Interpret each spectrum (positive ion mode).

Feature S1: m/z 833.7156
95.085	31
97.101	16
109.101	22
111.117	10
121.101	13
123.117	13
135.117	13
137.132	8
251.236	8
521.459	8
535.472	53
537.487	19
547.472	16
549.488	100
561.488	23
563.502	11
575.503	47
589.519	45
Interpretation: Fragments with one fitting formula: 137.132 C10H17+, 135.117 C10H15+, 123.117 C9H15+, 121.101 C9H13+, 111.117 C8H15+, 109.101 C8H13+, 97.101 C7H13+, 95.085 C7H11+. It comes off at 1251 s. Collision energy 30.

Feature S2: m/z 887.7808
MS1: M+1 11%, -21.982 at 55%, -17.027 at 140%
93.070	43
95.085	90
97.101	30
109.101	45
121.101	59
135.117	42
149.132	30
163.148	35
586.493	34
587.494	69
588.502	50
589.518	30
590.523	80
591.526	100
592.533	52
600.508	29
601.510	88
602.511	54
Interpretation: Ion formula C55H103N2O6+; adduct and structure open. Another ion of the same compound would help confirm this. It comes off at 1246 s. Collision energy 30.

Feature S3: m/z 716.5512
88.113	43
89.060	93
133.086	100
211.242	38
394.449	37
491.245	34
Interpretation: Best ion formula, uncertain: C36H78NO12+. It comes off at 1253 s. Collision energy 30.
Fragment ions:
89.060 C4H9O2+
133.086 C6H13O3+
211.242 C15H31+

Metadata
Instrument: Thermo Orbitrap ID-X Tribrid
Run type: pooled QC
Method: positive mode lipidomics, C18
Sample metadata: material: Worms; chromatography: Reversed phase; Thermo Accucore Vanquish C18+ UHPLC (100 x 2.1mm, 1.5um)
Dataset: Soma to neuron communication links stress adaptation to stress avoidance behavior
